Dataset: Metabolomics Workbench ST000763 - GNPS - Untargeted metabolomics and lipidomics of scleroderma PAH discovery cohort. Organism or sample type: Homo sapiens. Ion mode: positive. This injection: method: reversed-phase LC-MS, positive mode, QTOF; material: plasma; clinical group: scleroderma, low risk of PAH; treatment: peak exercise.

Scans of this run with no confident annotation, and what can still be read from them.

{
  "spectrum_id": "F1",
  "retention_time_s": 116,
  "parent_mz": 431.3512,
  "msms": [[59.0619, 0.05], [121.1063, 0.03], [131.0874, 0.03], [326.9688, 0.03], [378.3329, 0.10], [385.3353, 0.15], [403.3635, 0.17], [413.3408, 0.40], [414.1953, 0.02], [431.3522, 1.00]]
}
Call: The ion is C28H47O3+. May be an in-source fragment.

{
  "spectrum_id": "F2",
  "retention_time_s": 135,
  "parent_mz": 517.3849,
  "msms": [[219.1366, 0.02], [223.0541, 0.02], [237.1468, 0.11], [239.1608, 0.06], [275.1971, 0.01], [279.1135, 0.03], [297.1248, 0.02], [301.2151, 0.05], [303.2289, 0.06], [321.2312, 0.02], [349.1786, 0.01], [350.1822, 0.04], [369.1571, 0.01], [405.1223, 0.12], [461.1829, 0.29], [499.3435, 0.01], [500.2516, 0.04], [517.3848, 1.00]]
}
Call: Ion formula probably C30H54NaO5+.

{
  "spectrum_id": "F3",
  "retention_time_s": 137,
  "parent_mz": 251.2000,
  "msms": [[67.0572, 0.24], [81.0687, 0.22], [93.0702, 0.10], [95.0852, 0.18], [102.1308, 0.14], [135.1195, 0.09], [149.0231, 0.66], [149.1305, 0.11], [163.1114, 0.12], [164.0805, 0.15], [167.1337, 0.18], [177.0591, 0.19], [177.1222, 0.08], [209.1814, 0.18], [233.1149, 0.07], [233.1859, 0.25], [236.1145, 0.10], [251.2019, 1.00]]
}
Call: Likely formula C16H26O2 ([M+H]+, ion C16H27O2+).

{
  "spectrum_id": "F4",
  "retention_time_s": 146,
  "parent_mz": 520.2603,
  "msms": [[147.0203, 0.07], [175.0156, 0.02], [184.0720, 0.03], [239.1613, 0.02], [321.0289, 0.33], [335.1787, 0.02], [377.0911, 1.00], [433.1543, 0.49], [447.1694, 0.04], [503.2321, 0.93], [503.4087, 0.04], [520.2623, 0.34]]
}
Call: Ranked ion formulas (unconfirmed): C28H39N3NaO3S+ 0.20.

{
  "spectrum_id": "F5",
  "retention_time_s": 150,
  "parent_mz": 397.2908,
  "msms": [[88.1118, 0.01], [111.0494, 0.01], [119.0857, 0.13, "C9H11+"], [133.0634, 0.03], [133.0973, 0.01], [135.0796, 0.02, "C9H11O+"], [199.1098, 0.01], [263.1258, 0.04], [279.2117, 0.01], [337.1890, 0.01], [397.2914, 1.00, "precursor"]]
}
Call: Likely formula C21H42O5 ([M+Na]+, ion C21H42NaO5+). This ion alone may not settle the call.

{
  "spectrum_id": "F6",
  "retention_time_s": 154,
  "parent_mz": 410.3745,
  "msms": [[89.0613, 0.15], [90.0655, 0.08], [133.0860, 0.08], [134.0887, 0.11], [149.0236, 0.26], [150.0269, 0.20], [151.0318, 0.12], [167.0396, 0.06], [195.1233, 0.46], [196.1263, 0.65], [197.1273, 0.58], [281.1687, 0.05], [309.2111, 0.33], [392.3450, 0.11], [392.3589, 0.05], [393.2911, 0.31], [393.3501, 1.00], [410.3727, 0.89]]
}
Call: Ion formula probably C22H50NO5+. What was isolated is the M+2 isotope of that ion.

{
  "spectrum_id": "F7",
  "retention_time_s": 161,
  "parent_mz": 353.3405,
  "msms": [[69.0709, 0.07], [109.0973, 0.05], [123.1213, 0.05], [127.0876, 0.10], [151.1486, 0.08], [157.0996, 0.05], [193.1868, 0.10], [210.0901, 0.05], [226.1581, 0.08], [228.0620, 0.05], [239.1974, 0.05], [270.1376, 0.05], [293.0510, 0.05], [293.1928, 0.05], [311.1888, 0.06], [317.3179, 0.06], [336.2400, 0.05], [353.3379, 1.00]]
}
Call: Ion formula probably C23H45O2+. A better scan would help confirm this.

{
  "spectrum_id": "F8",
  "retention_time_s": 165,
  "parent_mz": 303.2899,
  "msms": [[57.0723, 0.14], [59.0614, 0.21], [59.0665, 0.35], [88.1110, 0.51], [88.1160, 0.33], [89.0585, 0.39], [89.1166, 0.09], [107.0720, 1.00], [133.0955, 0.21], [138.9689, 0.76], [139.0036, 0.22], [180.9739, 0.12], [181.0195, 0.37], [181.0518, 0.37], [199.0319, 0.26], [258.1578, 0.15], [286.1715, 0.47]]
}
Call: Ion formula probably C18H39O3+. This ion alone may not settle the call.

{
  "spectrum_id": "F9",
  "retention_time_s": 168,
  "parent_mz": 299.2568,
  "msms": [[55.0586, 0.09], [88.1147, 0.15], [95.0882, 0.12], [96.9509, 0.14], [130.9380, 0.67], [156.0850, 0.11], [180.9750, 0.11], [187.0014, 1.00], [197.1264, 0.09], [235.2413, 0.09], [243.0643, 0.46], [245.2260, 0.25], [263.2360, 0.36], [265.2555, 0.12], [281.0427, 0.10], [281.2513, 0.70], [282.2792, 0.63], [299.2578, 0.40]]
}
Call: Ion formula probably C18H35O3+. A better scan would help confirm this. Much of the strong signal is not assigned to this ion.

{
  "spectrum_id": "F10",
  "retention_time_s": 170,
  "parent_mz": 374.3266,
  "msms": [[69.0723, 0.08], [88.1142, 0.16], [95.0837, 0.06], [97.0644, 0.05, "C6H9O+"], [100.1112, 0.03], [109.1028, 0.07], [121.0996, 0.15], [135.1197, 0.11], [149.1331, 0.13, "C11H17+"], [247.2446, 0.32], [265.2524, 0.82, "C18H33O+"], [283.2548, 0.04], [283.2691, 0.05], [307.2502, 0.04], [339.2878, 1.00, "C21H39O3+ loss of H2O + NH3"], [357.1175, 0.04], [357.3002, 0.98, "C21H41O4+ loss of NH3"], [374.3294, 0.48, "precursor"]]
}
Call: Likely the lipid MG 18:1 (C21H40O4, [M+NH4]+).

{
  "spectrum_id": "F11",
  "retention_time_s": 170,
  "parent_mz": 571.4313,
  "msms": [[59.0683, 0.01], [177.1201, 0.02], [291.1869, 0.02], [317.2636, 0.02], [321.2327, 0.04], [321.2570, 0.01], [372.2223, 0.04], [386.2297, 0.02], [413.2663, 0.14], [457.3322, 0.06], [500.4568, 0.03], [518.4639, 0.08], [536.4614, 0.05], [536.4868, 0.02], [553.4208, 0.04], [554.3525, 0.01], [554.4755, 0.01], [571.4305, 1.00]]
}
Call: Ion formula probably C34H60NaO5+. This ion alone may not settle the call.

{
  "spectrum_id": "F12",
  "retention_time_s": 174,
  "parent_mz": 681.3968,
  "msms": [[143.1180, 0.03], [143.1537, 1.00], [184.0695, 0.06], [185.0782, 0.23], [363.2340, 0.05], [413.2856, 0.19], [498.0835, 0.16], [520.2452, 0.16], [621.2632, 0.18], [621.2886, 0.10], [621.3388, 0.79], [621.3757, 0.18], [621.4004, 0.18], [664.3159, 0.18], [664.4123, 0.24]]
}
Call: Losses from the precursor: C2H4O2 to 621.3757. Low-mass fragments fit 143.1537 C8H19N2+.

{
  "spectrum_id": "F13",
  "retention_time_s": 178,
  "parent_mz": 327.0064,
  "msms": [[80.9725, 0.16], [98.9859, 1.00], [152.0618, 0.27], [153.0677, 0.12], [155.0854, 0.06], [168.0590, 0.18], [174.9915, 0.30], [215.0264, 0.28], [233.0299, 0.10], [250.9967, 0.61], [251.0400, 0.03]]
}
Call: Ion formula probably C9H19Cl3O4P+. A better scan would help confirm this.

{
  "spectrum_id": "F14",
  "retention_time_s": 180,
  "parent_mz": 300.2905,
  "msms": [[83.0866, 0.08, "C6H11+"], [95.0864, 0.11, "C7H11+"], [121.1016, 0.08, "C9H13+"], [135.1163, 0.08, "C10H15+"], [139.1149, 0.09], [149.1304, 0.07], [163.1519, 0.11], [167.1451, 0.07], [181.1601, 0.10], [195.1685, 0.08], [209.1918, 0.07], [227.2004, 0.08, "C14H27O2+ loss of C4H11N"], [247.2434, 0.30, "C18H31+ loss of 2 H2O + NH3"], [265.2504, 0.57], [283.1667, 0.13], [283.1812, 0.10], [283.2639, 1.00, "C18H35O2+ loss of NH3"], [300.2879, 0.11, "precursor"]]
}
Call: Ion formula probably C18H38NO2+. This ion alone may not settle the call.

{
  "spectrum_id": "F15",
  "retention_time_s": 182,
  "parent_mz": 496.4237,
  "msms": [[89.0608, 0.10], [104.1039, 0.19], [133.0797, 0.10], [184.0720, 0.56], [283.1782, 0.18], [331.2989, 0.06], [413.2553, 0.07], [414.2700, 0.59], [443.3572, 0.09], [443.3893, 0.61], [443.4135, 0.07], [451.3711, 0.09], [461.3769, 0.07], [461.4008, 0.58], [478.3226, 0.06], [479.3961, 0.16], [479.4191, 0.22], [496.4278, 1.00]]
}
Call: Losses from the precursor: NH3 to 479.3961. Low-mass fragments fit 89.0608 C4H9O2+. Often a marker: 89.0608 (polyethylene glycol unit); isomers are possible.

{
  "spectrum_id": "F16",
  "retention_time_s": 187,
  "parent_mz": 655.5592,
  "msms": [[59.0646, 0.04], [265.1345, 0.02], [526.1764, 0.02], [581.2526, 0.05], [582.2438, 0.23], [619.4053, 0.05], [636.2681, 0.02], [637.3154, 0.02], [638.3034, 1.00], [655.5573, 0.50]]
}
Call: Ion formula probably C38H75N2O6+. This ion alone may not settle the call. Much of the strong signal is not assigned to this ion.

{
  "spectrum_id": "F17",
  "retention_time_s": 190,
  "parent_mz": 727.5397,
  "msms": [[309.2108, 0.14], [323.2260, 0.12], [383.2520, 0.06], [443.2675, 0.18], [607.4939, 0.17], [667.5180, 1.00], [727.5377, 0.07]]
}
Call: Ranked ion formulas (unconfirmed): C38H81O8P2+ 0.21; C40H76N2O7P+ 0.09. Losses from the precursor: C2H4O2 to 667.5180.

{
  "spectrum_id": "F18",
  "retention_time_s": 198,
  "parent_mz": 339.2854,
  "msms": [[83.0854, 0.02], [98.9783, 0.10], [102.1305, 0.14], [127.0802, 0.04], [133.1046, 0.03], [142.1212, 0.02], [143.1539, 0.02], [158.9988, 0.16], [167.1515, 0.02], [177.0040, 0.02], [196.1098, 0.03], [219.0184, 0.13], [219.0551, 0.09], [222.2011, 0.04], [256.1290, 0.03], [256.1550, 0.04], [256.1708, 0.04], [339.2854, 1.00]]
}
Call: Low-mass fragments fit 83.0854 C6H11+.

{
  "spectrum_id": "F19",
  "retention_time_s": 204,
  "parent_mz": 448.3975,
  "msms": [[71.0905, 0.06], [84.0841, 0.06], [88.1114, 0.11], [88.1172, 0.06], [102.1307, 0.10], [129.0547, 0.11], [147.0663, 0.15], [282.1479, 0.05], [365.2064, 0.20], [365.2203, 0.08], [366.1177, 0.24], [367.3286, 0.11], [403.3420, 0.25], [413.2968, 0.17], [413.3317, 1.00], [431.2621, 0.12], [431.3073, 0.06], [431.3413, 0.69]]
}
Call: Losses from the precursor: C2H7N to 403.3420. Low-mass fragments fit 88.1114 C5H14N+.

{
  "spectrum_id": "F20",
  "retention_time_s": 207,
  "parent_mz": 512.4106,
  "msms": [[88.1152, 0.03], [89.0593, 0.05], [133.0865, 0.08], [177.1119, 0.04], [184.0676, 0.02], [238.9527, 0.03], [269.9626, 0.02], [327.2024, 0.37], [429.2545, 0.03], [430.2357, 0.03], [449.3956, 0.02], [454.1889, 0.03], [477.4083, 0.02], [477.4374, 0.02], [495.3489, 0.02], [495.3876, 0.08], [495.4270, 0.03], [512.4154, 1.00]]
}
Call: Low-mass fragments fit 133.0865 C6H13O3+, 89.0593 C4H9O2+. Often a marker: 133.0865 (polyethylene glycol unit); isomers are possible.

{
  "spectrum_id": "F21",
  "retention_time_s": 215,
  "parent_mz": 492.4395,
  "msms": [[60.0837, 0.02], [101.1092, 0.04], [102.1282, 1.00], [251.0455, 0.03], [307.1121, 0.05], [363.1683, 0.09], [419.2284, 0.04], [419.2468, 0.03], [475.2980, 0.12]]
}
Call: Ranked ion formulas (unconfirmed): C31H58NO3+ 0.28. Low-mass fragments fit 102.1282 C6H16N+.

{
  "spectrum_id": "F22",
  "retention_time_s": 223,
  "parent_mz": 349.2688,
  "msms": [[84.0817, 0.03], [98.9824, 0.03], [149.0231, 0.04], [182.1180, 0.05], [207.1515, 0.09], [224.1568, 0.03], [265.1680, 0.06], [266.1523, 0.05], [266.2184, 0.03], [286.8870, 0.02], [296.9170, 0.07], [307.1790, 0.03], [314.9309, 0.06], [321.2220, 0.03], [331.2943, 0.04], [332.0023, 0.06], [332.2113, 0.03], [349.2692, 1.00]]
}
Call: Low-mass fragments fit 84.0817 C5H10N+. Often a marker: 84.0817 (lysine or pipecolate immonium); isomers are possible.

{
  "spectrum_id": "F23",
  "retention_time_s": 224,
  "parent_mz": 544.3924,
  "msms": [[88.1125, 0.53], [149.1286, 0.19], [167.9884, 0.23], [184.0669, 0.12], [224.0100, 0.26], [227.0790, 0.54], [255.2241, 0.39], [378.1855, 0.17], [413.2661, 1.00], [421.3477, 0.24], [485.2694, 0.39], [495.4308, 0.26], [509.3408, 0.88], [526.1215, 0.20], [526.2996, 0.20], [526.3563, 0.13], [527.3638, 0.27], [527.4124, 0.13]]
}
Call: Low-mass fragments fit 88.1125 C5H14N+.

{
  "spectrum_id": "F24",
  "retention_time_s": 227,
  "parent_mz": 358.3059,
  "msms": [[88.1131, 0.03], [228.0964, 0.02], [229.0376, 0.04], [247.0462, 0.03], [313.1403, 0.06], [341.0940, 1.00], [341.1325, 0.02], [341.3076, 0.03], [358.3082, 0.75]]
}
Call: Ion formula probably C22H41NNaO+. This ion alone may not settle the call. Much of the strong signal is not assigned to this ion.

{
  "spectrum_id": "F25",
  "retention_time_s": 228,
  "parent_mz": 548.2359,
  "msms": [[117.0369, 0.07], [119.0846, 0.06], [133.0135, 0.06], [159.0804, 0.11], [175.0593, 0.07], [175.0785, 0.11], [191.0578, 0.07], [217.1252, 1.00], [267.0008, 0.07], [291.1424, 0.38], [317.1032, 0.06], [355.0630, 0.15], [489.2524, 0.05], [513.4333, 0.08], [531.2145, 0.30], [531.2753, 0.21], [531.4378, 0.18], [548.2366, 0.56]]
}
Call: Ranked ion formulas (unconfirmed): C21H42NO13S+ 0.17.
